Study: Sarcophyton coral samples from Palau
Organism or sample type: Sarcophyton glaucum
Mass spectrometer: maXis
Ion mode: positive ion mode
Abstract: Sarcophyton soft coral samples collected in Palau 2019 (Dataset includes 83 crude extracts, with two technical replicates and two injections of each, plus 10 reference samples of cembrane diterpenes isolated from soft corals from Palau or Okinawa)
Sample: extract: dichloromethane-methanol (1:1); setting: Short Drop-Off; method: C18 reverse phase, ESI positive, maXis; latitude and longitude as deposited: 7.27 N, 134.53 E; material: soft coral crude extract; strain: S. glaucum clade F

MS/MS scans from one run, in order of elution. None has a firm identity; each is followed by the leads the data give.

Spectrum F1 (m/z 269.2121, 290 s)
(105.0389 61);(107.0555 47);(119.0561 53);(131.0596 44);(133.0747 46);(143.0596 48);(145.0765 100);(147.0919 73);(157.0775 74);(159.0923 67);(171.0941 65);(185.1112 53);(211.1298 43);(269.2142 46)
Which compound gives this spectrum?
No formula scored well. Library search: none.

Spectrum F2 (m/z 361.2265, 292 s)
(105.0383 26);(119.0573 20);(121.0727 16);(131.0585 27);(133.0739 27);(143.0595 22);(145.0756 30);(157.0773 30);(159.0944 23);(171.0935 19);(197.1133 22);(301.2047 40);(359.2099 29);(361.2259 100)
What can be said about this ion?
Neutral losses: C2H4O2 to 301.2047. Fragments with one fitting formula: 145.0756 C9H9N2+. No formula scored well. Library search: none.

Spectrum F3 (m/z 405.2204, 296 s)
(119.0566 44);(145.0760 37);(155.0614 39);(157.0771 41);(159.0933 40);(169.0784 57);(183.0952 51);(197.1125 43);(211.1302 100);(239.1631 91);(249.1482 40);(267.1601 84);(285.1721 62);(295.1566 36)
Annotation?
Fragments with one fitting formula: 145.0760 C9H9N2+. No formula scored well. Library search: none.

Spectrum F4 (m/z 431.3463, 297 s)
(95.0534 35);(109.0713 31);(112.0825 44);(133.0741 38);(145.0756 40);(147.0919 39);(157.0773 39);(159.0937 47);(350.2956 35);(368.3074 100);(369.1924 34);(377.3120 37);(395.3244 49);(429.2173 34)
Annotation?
Neutral losses: 2 H2O to 395.3244. Fragments with one fitting formula: 145.0756 C9H9N2+. No formula scored well. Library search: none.

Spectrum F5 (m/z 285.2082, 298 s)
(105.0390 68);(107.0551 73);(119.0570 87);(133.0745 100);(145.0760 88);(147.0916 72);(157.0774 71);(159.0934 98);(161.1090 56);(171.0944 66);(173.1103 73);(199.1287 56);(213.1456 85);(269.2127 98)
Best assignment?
Fragments with one fitting formula: 145.0760 C9H9N2+. No formula scored well. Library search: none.

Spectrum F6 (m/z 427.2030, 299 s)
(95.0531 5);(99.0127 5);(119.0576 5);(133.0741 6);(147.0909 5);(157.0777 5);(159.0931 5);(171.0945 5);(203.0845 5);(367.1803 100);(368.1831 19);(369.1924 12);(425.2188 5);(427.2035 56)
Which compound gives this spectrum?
Best ion formula, uncertain: C24H28FN2O4+. A better scan would help confirm this.
Annotated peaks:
427.2035 C24H28FN2O4+ (precursor)
369.1924 C22H27NO4+•
367.1803 C22H24FN2O2+ loss of C2H4O2
157.0777 C7H10FN2O+

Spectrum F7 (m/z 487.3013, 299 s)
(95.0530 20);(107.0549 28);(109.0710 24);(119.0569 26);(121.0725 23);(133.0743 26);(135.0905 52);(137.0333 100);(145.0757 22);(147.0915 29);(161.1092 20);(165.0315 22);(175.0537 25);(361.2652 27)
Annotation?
Fragments with one fitting formula: 145.0757 C9H9N2+. No formula scored well. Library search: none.

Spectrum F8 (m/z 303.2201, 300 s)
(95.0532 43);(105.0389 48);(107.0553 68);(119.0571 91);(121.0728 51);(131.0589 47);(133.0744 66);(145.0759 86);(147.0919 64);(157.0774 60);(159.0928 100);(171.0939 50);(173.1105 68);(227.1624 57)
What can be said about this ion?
No formula scored well. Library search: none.

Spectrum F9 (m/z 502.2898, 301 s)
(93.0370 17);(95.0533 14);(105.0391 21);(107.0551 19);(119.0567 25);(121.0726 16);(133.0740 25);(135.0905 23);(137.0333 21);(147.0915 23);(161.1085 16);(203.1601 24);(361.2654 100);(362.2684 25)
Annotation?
No formula scored well. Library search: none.

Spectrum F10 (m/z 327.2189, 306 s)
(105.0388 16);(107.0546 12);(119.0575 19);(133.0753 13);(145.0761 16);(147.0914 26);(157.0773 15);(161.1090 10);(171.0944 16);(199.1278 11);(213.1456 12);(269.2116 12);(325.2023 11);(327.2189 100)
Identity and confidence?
Fragments with one fitting formula: 145.0761 C9H9N2+. No formula scored well. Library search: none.

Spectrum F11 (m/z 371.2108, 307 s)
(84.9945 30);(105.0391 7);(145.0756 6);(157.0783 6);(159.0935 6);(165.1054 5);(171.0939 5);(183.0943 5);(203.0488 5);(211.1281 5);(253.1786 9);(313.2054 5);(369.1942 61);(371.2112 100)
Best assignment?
Fragments with one fitting formula: 145.0756 C9H9N2+. No formula scored well. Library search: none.

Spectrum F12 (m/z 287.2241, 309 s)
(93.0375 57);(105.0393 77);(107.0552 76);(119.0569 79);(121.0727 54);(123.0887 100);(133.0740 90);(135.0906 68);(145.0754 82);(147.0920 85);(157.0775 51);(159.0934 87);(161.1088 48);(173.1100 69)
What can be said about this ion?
No formula scored well. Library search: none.

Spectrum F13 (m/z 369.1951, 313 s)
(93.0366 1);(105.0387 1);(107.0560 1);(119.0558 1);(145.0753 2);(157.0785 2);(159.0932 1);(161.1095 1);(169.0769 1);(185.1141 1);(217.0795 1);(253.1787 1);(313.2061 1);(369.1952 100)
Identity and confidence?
No formula scored well. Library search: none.

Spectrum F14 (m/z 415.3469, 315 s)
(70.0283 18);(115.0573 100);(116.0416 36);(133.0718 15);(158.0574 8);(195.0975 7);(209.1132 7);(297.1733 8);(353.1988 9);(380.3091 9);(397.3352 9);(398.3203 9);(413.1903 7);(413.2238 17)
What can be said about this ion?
Fragments with one fitting formula: 70.0283 C3H4NO+. No formula scored well. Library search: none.

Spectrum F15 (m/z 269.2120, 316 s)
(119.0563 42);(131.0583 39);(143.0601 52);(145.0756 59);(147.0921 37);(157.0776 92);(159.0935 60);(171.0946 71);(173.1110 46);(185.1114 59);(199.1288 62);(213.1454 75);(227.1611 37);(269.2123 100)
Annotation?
No formula scored well. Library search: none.

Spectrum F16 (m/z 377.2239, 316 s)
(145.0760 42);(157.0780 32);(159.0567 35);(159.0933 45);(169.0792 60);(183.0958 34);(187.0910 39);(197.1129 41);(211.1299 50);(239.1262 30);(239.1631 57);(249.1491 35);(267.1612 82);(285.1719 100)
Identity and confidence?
Fragments with one fitting formula: 145.0760 C9H9N2+. No formula scored well. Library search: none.

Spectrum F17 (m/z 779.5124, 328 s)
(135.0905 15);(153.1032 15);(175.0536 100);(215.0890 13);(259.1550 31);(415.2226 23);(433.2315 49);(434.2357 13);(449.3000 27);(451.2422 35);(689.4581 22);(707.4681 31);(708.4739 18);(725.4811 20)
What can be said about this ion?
Neutral losses: 3 H2O to 725.4811. No formula scored well. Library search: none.

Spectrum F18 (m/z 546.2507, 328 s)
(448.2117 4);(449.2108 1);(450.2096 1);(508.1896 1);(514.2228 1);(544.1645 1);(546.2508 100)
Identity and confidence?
Neutral losses: CH4O to 514.2228. Tentative formulas, best first: C27H41NNaO7S+ (72% of fragment height). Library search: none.

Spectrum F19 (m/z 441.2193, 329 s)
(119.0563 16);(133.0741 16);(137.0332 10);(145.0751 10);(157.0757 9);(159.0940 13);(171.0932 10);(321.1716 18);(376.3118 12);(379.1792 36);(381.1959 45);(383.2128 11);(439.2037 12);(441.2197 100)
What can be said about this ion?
Fragments with one fitting formula: 157.0757 C10H9N2+. No formula scored well. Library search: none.

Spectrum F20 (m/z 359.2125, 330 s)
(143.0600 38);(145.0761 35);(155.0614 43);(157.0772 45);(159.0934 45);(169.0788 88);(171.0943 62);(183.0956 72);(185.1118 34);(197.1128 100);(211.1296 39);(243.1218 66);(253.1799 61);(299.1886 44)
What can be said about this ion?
Fragments with one fitting formula: 145.0761 C9H9N2+, 143.0600 C9H7N2+. No formula scored well. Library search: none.

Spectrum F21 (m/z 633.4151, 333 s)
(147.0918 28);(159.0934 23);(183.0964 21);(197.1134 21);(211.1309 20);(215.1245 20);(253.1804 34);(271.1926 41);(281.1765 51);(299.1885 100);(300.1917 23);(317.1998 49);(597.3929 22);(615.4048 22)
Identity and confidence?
Best ion formula, uncertain: C40H57O6+. This ion alone may not settle the call. Some main peaks are unassigned, so the spectrum may be mixed.

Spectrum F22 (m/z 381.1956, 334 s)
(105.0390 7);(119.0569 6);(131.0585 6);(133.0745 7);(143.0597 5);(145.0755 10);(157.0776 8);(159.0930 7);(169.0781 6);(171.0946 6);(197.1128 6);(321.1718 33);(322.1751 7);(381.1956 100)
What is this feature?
Best ion formula, uncertain: C19H22FN8+. A better scan would help confirm this.

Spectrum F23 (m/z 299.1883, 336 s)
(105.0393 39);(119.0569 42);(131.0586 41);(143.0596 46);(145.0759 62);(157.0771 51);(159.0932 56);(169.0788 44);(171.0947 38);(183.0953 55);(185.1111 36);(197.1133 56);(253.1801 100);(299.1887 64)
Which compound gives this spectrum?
Fragments with one fitting formula: 145.0759 C9H9N2+. No formula scored well. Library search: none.

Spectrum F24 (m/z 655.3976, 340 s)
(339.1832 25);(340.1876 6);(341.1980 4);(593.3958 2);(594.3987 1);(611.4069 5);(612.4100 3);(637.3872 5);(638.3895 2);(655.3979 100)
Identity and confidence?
Likely formula C40H56O6 ([M+Na]+, ion C40H56NaO6+).

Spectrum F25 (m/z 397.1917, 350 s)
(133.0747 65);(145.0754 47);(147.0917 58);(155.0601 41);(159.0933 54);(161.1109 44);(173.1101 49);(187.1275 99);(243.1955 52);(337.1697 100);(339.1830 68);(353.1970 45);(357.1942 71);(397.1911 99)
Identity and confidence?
Best ion formula, uncertain: C26H25N2O2+. Some main peaks are unassigned, so the spectrum may be mixed.

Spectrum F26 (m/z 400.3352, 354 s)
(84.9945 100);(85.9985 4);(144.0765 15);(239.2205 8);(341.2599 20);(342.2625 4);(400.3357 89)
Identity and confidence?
Neutral losses: C3H9N to 341.2599. Fragments with one fitting formula: 144.0765 C5H10N3O2+. No formula scored well. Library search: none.

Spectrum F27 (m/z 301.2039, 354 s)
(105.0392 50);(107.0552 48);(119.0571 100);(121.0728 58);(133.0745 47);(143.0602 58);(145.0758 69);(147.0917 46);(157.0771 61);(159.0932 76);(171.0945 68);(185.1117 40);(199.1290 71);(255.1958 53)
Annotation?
Fragments with one fitting formula: 145.0758 C9H9N2+, 143.0602 C9H7N2+. No formula scored well. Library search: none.

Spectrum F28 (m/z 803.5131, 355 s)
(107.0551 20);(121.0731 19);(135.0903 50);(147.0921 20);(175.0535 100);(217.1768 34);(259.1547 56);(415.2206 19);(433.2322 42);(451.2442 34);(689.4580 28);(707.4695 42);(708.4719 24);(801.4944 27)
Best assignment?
No formula scored well. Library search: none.

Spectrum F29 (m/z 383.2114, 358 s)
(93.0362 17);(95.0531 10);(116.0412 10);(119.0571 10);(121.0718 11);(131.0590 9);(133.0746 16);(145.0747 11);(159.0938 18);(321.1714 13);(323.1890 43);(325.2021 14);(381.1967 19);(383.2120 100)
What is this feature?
Neutral losses: C2H4O2 to 323.1890. No formula scored well. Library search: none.
